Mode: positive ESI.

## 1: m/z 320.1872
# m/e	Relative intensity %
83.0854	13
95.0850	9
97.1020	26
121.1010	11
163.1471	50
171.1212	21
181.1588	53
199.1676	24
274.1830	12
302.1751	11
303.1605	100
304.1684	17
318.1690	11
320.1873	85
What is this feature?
Losses from the precursor: NH3 to 303.1605, H2O to 302.1751. Main product ions: 303.1605 C18H23O4+, 181.1588 C12H21O+, 163.1471 C12H19+. Best ion formula, uncertain: C18H26NO4+. Confidence 0.59. Observed at 5.0 min.

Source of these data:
Source: Mus musculus
Instrument: maXis
Preparation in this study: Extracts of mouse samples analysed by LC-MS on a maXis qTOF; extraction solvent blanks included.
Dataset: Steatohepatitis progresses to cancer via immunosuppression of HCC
